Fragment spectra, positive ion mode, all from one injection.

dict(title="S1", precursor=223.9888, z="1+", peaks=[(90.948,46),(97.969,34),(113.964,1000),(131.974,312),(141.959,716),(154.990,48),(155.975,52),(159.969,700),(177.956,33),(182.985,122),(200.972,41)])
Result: Reads as inorganic or metal-containing ion. Observed at 7.8 min.

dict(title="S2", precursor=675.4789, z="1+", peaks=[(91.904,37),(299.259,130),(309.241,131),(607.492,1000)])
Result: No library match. Ranked ion formulas (unconfirmed): C38H68NaO8+ (score 0.28, explains 77%). Observed at 7.4 min.

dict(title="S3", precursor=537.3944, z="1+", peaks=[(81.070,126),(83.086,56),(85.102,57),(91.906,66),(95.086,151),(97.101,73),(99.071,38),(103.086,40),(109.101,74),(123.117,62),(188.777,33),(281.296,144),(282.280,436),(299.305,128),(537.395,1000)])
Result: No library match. Ranked ion formulas (unconfirmed): C27H57N2O6S+ (score 0.75, explains 80%). Assuming C27H57N2O6S+: fragment formulas: 299.305 C18H39N2O+, 282.280 C18H36NO+, 281.296 C18H37N2+, 123.117 C9H15+, 109.101 C8H13+, 97.101 C7H13+, 95.086 C7H11+, 85.102 C6H13+, 83.086 C6H11+, 81.070 C6H9+. Observed at 7.5 min.

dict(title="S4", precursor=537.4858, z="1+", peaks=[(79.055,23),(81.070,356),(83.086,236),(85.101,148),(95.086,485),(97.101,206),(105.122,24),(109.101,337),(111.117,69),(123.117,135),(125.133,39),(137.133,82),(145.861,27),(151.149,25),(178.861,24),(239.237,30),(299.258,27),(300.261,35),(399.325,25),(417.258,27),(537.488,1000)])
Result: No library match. Formula: undetermined. By mass alone: 151.149 C11H19+, 137.133 C10H17+, 125.133 C9H17+, 123.117 C9H15+, 111.117 C8H15+, 109.101 C8H13+, 97.101 C7H13+, 95.086 C7H11+, 85.101 C6H13+, 83.086 C6H11+, 81.070 C6H9+. Observed at 7.7 min.

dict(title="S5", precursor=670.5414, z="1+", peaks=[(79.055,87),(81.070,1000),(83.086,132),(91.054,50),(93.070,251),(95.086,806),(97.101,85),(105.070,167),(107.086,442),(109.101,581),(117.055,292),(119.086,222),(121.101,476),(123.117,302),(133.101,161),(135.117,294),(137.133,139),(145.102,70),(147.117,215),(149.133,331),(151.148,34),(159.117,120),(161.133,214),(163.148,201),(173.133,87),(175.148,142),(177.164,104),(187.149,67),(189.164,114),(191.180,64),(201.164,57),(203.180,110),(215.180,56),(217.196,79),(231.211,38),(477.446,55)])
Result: [M+NH4]+ of C42H68O5, probably CC(=O)OCC(COCC=C(C)CCC=C(C)CCC=C(C)CCC=C(C)CCC=C(C)CCC=C(C)CCC=C(C)C)OC(C)=O. Likely class: Prenol lipids. Observed at 7.6 min.
Fragment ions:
- 477.446: C35H57+
- 217.196: C16H25+
- 215.180: C16H23+
- 203.180: C15H23+
- 201.164: C15H21+
- 191.180: C14H23+ from *C=C(C)CCC=C(C)CCC=C(C)C
- 189.164: C14H21+
- 187.149: C14H19+
- 177.164: C13H21+
- 175.148: C13H19+
- 173.133: C13H17+
- 163.148: C12H19+
- 161.133: C12H17+
- 159.117: C12H15+
- 149.133: C11H17+
- 147.117: C11H15+
- 145.102: C11H13+
- 137.133: C10H17+ from *CC=C(C)CCC=C(C)C
- 135.117: C10H15+
- 133.101: C10H13+
- 123.117: C9H15+ from *C=C(C)CCC=C(C)C
- 121.101: C9H13+
- 119.086: C9H11+
- 117.055: C5H9O3+
- 109.101: C8H13+
- 107.086: C8H11+
- 105.070: C8H9+
- 97.101: C7H13+
- 95.086: C7H11+
- 93.070: C7H9+
- 91.054: C7H7+
- 83.086: C6H11+ from *CCC=C(C)C
- 81.070: C6H9+
- 79.055: C6H7+
Candidates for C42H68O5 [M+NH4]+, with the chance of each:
- CC(=O)OCC(COCC=C(C)CCC=C(C)CCC=C(C)CCC=C(C)CCC=C(C)CCC=C(C)CCC=C(C)C)OC(C)=O, p=0.76
- not listed, p=0.24

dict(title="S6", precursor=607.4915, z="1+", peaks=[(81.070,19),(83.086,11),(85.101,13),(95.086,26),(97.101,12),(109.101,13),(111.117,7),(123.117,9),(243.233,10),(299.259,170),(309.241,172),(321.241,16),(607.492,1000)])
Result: Ion C35H68NaO6+, likely [M+Na]+ of C35H68O6; structure open. Observed at 7.4 min.
Fragment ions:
- 607.492: C35H68NaO6+ precursor
- 321.241: C18H34NaO3+
- 309.241: C17H34NaO3+
- 299.259: C18H35O3+
- 243.233: C15H31O2+
- 123.117: C9H15+
- 109.101: C8H13+
- 97.101: C7H13+
- 95.086: C7H11+
- 85.101: C6H13+
- 83.086: C6H11+
- 81.070: C6H9+

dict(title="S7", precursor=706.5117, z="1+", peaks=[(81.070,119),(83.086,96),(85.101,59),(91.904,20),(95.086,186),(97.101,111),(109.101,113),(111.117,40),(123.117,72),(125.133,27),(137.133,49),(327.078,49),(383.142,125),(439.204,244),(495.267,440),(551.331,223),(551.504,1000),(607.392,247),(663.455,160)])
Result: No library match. Ranked ion formulas (unconfirmed): C37H72NO11+ (score 0.61, explains 95%). Assuming C37H72NO11+: assigned ions: 551.504 C35H67O4+, 137.133 C10H17+, 123.117 C9H15+, 109.101 C8H13+, 97.101 C7H13+, 95.086 C7H11+, 85.101 C6H13+, 83.086 C6H11+, 81.070 C6H9+. Observed at 7.6 min.

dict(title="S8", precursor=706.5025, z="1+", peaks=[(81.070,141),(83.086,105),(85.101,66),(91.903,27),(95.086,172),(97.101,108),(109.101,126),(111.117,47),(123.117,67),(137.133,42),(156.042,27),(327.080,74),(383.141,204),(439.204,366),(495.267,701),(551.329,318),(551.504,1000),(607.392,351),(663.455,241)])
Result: The ion is C37H73NO9P+. Another ion of the same compound would help confirm this. Observed at 7.6 min.

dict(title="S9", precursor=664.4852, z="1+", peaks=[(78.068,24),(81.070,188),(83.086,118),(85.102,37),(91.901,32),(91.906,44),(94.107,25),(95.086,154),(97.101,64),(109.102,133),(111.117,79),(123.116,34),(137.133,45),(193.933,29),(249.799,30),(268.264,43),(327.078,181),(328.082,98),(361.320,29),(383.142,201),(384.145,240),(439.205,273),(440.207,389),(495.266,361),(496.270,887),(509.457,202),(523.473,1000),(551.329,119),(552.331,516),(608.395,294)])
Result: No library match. Formula: undetermined. By mass alone: 111.117 C8H15+, 109.102 C8H13+, 97.101 C7H13+, 95.086 C7H11+, 83.086 C6H11+, 81.070 C6H9+. Observed at 7.6 min.

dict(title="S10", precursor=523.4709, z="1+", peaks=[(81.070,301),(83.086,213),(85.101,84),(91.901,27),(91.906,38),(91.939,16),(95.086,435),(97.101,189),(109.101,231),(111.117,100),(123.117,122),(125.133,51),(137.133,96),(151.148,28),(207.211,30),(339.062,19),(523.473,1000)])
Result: Ion formula probably C33H63O4+. Observed at 7.7 min.
Fragment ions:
- 523.473: C33H63O4+ precursor
- 207.211: C15H27+
- 151.148: C11H19+
- 137.133: C10H17+
- 125.133: C9H17+
- 123.117: C9H15+
- 111.117: C8H15+
- 109.101: C8H13+
- 97.101: C7H13+
- 95.086: C7H11+
- 85.101: C6H13+
- 83.086: C6H11+
- 81.070: C6H9+

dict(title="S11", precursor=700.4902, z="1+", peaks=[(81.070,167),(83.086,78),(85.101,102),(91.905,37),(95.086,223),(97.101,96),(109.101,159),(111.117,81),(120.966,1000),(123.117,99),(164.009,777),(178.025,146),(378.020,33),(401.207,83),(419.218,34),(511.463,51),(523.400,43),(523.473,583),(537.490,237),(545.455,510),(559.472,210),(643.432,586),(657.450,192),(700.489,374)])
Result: The ion is C36H72NNaO8P+. Likely class: Glycerophospholipids. Observed at 7.7 min.
Fragment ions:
- 700.489: C36H72NNaO8P+ precursor
- 657.450: C34H67NaO8P+ (C2H5N lost)
- 643.432: C33H65NaO8P+ (C3H7N lost)
- 559.472: C34H64NaO4+
- 537.490: C34H65O4+
- 523.473: C33H63O4+
- 401.207: C18H35NaO6P+
- 178.025: C9H6O4+•
- 164.009: C2H8NNaO4P+
- 123.117: C9H15+
- 111.117: C8H15+
- 109.101: C8H13+
- 97.101: C7H13+
- 95.086: C7H11+
- 85.101: C6H13+
- 83.086: C6H11+
- 81.070: C6H9+

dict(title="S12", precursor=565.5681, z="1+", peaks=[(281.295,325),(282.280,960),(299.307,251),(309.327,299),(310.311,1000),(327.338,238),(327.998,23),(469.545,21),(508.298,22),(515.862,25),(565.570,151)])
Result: [M+H]+ of C36H72N2O2; a weak lead is N-[2-(hexadecanoylamino)ethyl]octadecanamide, CCCCCCCCCCCCCCCCCC(=O)NCCNC(=O)CCCCCCCCCCCCCCC or something close to it. Likely class: Fatty Acyls. Observed at 7.5 min.
Fragment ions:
- 565.570: C36H73N2O2+ precursor
- 327.338: C20H43N2O+
- 310.311: C20H40NO+
- 309.327: C20H41N2+
- 299.307: C18H39N2O+
- 282.280: C18H36NO+
- 281.295: C18H37N2+
Candidates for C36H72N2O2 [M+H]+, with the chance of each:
- N-[2-(hexadecanoylamino)ethyl]octadecanamide, CCCCCCCCCCCCCCCCCC(=O)NCCNC(=O)CCCCCCCCCCCCCCC, p=0.64
- not listed, p=0.36

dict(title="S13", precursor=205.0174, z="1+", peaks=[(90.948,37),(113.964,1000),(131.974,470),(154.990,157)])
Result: Reads as inorganic or metal-containing ion. Observed at 7.8 min.

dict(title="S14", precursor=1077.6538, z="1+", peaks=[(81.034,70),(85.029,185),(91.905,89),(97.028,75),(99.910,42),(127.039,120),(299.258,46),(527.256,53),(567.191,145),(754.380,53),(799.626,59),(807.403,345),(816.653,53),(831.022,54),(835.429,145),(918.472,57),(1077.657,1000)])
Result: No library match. Formula: undetermined. By mass alone: 85.029 C4H5O2+, 81.034 C5H5O+. Observed at 7.7 min.

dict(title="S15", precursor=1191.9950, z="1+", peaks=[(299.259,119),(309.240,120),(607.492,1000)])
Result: The ion is C70H136NaO12+. Another ion of the same compound would help confirm this. Some main peaks are unassigned, so the spectrum may be mixed. Observed at 7.4 min.

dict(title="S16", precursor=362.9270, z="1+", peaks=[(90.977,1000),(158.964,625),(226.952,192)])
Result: Reads as inorganic or metal-containing ion. Observed at 7.7 min.

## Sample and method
Organism or sample type: Bacillus subtilis
Acquired on: Q Exactive
Dataset: Bacillus-Fungus interaction IV
